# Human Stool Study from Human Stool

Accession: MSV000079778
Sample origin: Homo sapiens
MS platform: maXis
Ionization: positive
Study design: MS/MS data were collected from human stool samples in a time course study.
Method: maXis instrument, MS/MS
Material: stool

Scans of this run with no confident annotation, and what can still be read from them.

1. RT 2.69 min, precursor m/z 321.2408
(105.069,215) C8H9+
(107.087,190) C8H11+
(119.086,308) C9H11+
(121.101,226) C9H13+
(133.102,250) C10H13+
(135.117,201) C10H15+
(145.100,336) C11H13+
(147.117,374) C11H15+
(157.101,201) C12H13+
(159.117,394) C12H15+
(161.133,198) C12H17+
(173.133,335) C13H17+
(175.149,184) C13H19+
(185.132,206)
(187.148,285) C14H19+
(189.163,200) C14H21+
(201.163,871) C15H21+
(213.164,206)
(269.226,507)
(287.236,999)
(305.247,599)
(321.242,291) C20H33O3+ precursor
Assignment: Composition C20H33O3+; not identified further. This scan alone may not settle the call. Estimated probability 0.94.

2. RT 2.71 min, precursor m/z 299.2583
(95.088,833)
(105.071,376) C8H9+
(107.086,469) C8H11+
(109.103,909) C8H13+
(121.101,379) C9H13+
(123.118,466) C9H15+
(133.101,999) C10H13+
(137.134,490) C10H17+
(141.129,985) C9H17O+
(147.117,665) C11H15+
(148.119,339)
(155.144,355) C10H19O+
(157.100,355)
(161.133,374) C12H17+
(163.149,296) C12H19+
(169.100,327)
(169.160,317) C11H21O+
(215.139,324)
(243.136,350)
(243.172,327)
(245.228,429) C18H29+ (loss of 3 H2O)
(281.186,436)
Assignment: Best ion formula, uncertain: C18H35O3+. Estimated probability 0.81.

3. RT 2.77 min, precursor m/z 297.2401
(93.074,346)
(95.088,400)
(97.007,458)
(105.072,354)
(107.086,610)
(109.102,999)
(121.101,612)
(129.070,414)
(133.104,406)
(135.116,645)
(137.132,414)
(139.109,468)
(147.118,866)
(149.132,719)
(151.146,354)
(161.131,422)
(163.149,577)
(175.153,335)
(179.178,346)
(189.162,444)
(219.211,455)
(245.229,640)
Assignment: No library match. Ranked ion formulas (unconfirmed): C18H33O3+ 0.30. Fragments with one fitting formula: 109.102 C8H13+.

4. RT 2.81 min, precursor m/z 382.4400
(94.068,9)
(96.031,10)
(101.074,15)
(123.146,9)
(129.049,22)
(135.123,16)
(144.025,9)
(145.042,10)
(175.996,10)
(212.239,11) C14H30N+
(214.252,160) C14H32N+
(215.255,32)
(220.212,10)
(242.285,25) C16H36N+
(273.028,10)
(323.330,14)
(339.195,10)
(341.205,9)
(341.244,14)
(343.222,33)
(352.180,10)
(382.441,999) C26H56N+ precursor
Assignment: Likely Didodecyl-dimethylammonium, CCCCCCCCCCCC[N+](C)(C)CCCCCCCCCCCC or a close isomer (C26H56N, [M]+). Class: Organonitrogen compounds. Estimated probability 0.75.
Ranked candidates for C26H56N [M]+: Didodecyl-dimethylammonium, CCCCCCCCCCCC[N+](C)(C)CCCCCCCCCCCC: 0.43 | other: 0.57

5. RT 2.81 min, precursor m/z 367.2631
(119.087,42) C9H11+
(141.069,49) C11H9+
(145.105,37)
(169.066,49) C12H9O+
(177.054,39)
(189.168,43)
(197.059,384) C13H9O2+
(198.059,57)
(229.159,32)
(248.214,44)
(261.184,32)
(324.160,31)
(324.319,41)
(325.213,182) C22H29O2+ (loss of C3H6)
(326.217,51)
(327.229,999) C22H31O2+ (loss of C3H4)
(328.231,181)
(329.200,33)
(329.244,79) C22H33O2+ (loss of C3H2)
(343.223,34)
(365.250,56)
(367.259,70) C25H35O2+ precursor
Assignment: Best ion formula, uncertain: C25H35O2+. Estimated probability 0.58.

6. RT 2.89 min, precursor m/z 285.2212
(107.086,37) C8H11+
(119.086,50) C9H11+
(121.101,50) C9H13+
(133.101,59) C10H13+
(135.119,36)
(145.102,48) C11H13+
(147.117,60) C11H15+
(149.095,36) C10H13O+
(157.101,57) C12H13+
(159.081,61) C11H11O+
(159.115,44) C12H15+
(161.132,40) C12H17+
(169.101,38) C13H13+
(171.115,39) C13H15+
(173.133,56) C13H17+
(177.127,49) C12H17O+
(201.128,125) C14H17O+ (loss of C6H12)
(203.142,43) C14H19O+ (loss of C6H10)
(215.143,46) C15H19O+ (loss of C5H10)
(229.159,36) C16H21O+ (loss of C4H8)
(283.206,47)
(285.221,999) C20H29O+ precursor
Assignment: Best ion formula, uncertain: C20H29O+. Estimated probability 0.87.
Ranked candidates: 3,4-didehydro retinol, CC(C=CC1=C(C)C=CCC1(C)C)=CC=CC(C)=CCO as [M+H]+: 0.10 | 4-hydroxyretinol, CC(C=CC1=C(C)C(O)CCC1(C)C)=CC=CC(C)=CCO as [M+H-H2O]+: 0.03 | other: 0.87

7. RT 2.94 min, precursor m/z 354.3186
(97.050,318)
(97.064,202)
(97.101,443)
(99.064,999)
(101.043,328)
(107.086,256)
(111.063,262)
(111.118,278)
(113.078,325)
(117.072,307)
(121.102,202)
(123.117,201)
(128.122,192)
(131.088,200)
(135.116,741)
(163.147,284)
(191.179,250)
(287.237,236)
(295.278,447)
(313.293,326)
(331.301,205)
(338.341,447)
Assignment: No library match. Formula: undetermined. Fragments with one fitting formula: 121.102 C9H13+, 111.118 C8H15+, 107.086 C8H11+, 97.101 C7H13+.

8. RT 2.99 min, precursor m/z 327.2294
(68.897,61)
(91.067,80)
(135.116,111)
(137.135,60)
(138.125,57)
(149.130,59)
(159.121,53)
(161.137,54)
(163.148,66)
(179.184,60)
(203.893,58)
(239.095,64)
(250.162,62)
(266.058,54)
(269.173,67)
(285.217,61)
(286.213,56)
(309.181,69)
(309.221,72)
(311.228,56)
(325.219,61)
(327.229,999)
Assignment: Best ion formula, uncertain: C20H32NaO2+.

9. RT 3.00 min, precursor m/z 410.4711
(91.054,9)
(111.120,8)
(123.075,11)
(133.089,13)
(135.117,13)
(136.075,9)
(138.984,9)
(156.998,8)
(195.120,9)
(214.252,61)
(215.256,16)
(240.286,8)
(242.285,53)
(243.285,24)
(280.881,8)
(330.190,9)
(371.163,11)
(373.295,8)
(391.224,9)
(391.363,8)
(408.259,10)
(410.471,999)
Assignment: Best ion formula, uncertain: C28H60N+.

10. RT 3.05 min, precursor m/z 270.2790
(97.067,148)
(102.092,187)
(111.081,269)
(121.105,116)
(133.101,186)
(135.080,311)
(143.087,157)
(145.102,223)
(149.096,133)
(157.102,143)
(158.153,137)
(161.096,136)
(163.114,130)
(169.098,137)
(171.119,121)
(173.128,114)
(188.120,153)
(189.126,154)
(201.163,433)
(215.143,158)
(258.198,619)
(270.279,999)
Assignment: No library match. Formula: undetermined.

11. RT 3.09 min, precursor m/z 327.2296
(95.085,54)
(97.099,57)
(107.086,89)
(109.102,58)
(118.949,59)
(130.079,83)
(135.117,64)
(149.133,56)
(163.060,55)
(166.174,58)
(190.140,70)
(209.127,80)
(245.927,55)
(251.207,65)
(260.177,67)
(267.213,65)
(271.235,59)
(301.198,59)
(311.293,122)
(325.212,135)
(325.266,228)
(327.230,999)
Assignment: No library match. Formula: undetermined. Fragments with one fitting formula: 149.133 C11H17+, 109.102 C8H13+.

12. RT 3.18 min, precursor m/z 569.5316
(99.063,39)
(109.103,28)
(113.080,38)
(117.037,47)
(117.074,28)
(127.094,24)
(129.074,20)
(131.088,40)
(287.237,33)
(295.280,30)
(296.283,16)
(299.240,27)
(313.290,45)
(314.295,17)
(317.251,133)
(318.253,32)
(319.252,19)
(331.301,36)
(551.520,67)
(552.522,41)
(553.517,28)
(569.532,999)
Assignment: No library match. Formula: undetermined. Neutral losses: H2O to 551.520.

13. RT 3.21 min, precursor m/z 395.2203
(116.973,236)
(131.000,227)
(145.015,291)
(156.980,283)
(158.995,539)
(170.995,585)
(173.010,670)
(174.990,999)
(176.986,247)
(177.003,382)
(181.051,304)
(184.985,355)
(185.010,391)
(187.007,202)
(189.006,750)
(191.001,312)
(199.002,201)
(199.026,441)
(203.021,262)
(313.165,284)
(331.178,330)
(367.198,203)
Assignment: Likely metal adduct ion. This scan alone may not settle the call. Estimated probability 0.62.

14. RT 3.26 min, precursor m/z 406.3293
(119.090,110)
(133.102,69) C10H13+
(136.075,60) C8H10NO+
(136.124,63)
(138.004,58)
(153.004,87)
(189.001,85)
(197.129,63)
(205.089,64)
(208.135,60) C12H18NO2+
(250.181,103) C15H24NO2+
(280.059,82)
(305.067,59)
(305.289,64)
(318.158,61)
(358.193,78)
(359.337,73)
(360.324,999) C24H42NO+ (loss of CH2O2)
(361.327,386)
(362.331,75)
(366.239,59)
(406.327,541)
Assignment: Best ion formula, uncertain: C25H44NO3+. Estimated probability 0.69.
Ranked candidates for C25H43NO3 [M+H]+: Minaxolone, CCOC1CC2(C)C(CCC3C4CCC(C(C)=O)C4(C)CC(N(C)C)C32)CC1O: 0.08 | 2-amino-3-(4-hexadecoxyphenyl)propanoic acid, CCCCCCCCCCCCCCCCOc1ccc(CC(N)C(=O)O)cc1: 0.05 | other: 0.87

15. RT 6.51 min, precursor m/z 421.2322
(145.064,103) C10H9O+
(146.982,719) C2H5NaO4P+
(149.023,106)
(151.894,88)
(152.997,109)
(156.992,120)
(173.010,87)
(181.053,90)
(184.990,110)
(185.010,108)
(189.006,132)
(199.028,129)
(203.045,116)
(221.054,383)
(237.107,98)
(321.143,537) C12H27NaO6P+
(322.145,135)
(331.218,89)
(341.192,152)
(357.207,188) C15H34O7P+ (loss of C3H5Na)
(375.215,104)
(421.232,999) C18H39NaO7P+ precursor
Assignment: Tentatively Tri(butoxyethyl)phosphate, CCCCOCCOP(=O)(OCCOCCCC)OCCOCCCC (C18H39O7P, [M+Na]+). Class: Organic phosphoric acids and derivatives. Estimated probability 0.61.
Ranked candidates for C18H39O7P [M+Na]+: Tri(butoxyethyl)phosphate, CCCCOCCOP(=O)(OCCOCCCC)OCCOCCCC: 0.66 | other: 0.34

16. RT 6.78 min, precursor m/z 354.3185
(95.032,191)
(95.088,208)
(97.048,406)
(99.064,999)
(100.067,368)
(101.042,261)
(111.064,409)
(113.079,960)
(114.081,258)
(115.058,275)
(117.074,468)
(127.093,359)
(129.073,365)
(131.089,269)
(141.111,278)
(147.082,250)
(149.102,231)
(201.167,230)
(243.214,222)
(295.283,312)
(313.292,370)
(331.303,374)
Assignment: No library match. Formula: undetermined.

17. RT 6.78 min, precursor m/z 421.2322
(98.961,142)
(143.003,165)
(146.982,374) C2H5NaO4P+
(149.025,92)
(156.978,114)
(158.997,179)
(167.039,92)
(173.013,103)
(181.054,142)
(185.011,165)
(195.066,136)
(199.028,101)
(203.043,191) C6H13NaO4P+
(221.054,418)
(271.176,92)
(321.144,607) C12H27NaO6P+
(339.194,110) C15H32O6P+ (loss of C3H7NaO)
(357.205,164) C15H34O7P+ (*COCCOP(=O)(OCCOCCCC)OCCOCCCC)
(359.205,190)
(377.223,102)
(419.345,115)
(421.230,999) C18H39NaO7P+ precursor
Assignment: Likely Tri(butoxyethyl)phosphate, CCCCOCCOP(=O)(OCCOCCCC)OCCOCCCC (C18H39O7P, [M+Na]+). Estimated probability 0.77.
Ranked candidates for C18H39O7P [M+Na]+: Tri(butoxyethyl)phosphate, CCCCOCCOP(=O)(OCCOCCCC)OCCOCCCC: 0.77 | tris(6-hydroxyhexyl) phosphate, O=P(OCCCCCCO)(OCCCCCCO)OCCCCCCO: 0.06 | tris[2-(2-methylpropoxy)ethyl] phosphate, CC(C)COCCOP(=O)(OCCOCC(C)C)OCCOCC(C)C: 0.04 | other: 0.13

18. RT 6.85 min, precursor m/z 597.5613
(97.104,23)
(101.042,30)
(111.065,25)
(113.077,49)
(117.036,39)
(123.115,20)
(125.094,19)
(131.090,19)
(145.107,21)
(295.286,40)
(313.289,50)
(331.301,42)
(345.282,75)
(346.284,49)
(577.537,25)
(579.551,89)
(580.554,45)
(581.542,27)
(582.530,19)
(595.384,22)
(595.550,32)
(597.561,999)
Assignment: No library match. Ranked ion formulas (unconfirmed): C41H73O2+ 0.84. If right, neutral C41H72O2, [M+H]+. Assuming C41H73O2+: peaks explained: 579.551 C41H71O+, 345.282 C23H37O2+, 331.301 C23H39O+, 313.289 C23H37+, 125.094 C8H13O+. Neutral losses: H2O to 579.551.

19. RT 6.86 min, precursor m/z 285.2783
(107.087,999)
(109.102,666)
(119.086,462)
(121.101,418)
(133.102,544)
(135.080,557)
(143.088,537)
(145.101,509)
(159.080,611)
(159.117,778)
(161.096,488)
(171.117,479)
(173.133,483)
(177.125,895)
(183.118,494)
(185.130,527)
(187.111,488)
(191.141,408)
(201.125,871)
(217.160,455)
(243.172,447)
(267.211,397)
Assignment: Best ion formula, uncertain: C18H37O2+. This scan alone may not settle the call.

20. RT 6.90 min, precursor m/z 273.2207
(95.085,119) C7H11+
(105.070,136) C8H9+
(119.086,126) C9H11+
(121.104,118)
(133.105,124)
(145.104,110)
(147.080,134) C10H11O+
(149.099,116)
(155.087,161)
(156.090,122)
(157.100,158) C12H13+
(159.117,213) C12H15+
(163.112,129) C11H15O+
(169.103,164)
(171.114,121)
(199.148,126) C15H19+ (loss of C4H10O)
(203.142,436) C14H19O+ (loss of C5H10)
(215.145,110) C15H19O+ (loss of C4H10)
(255.213,110) C19H27+ (loss of H2O)
(258.195,146)
(271.203,137)
(273.220,999) C19H29O+ precursor
Assignment: Best ion formula, uncertain: C19H29O+. Estimated probability 0.85.

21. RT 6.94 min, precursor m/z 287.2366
(107.087,85) C8H11+
(109.101,112) C8H13+
(119.087,105) C9H11+
(121.101,83) C9H13+
(133.100,87) C10H13+
(135.117,77) C10H15+
(143.087,96) C11H11+
(145.102,73) C11H13+
(147.080,95) C10H11O+
(147.117,189) C11H15+
(157.101,122) C12H13+
(161.095,115) C11H13O+
(171.116,215) C13H15+
(173.134,134) C13H17+
(185.131,93) C14H17+
(189.164,71) C14H21+ (loss of C6H10O)
(203.141,82) C14H19O+ (loss of C6H12)
(213.163,115) C16H21+ (loss of C4H10O)
(217.158,80) C15H21O+ (loss of C5H10)
(269.225,101) C20H29+ (loss of H2O)
(285.221,319)
(287.236,999) C20H31O+ precursor
Assignment: Composition C20H31O+; not identified further. Estimated probability 1.00.

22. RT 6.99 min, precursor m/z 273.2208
(97.066,167) C6H9O+
(105.070,173) C8H9+
(111.078,180)
(117.071,181) C9H9+
(121.105,140)
(123.119,144) C9H15+
(129.071,170) C10H9+
(131.086,166) C10H11+
(132.093,174)
(133.099,357)
(135.081,285) C9H11O+
(135.119,194) C10H15+
(145.101,314) C11H13+
(149.098,146) C10H13O+
(157.103,244)
(161.130,155)
(169.103,184)
(175.149,208) C13H19+ (loss of C6H10O)
(201.164,273) C15H21+ (loss of C4H8O)
(230.174,146)
(258.195,678)
(273.222,999) C19H29O+ precursor
Assignment: Best ion formula, uncertain: C19H29O+. Estimated probability 0.90.
Ranked candidates for C19H28O [M+H]+: 2-Androstenone, CC12CCC3C(CCC4CC=CCC43C)C1CCC2=O: 0.20 | other: 0.80
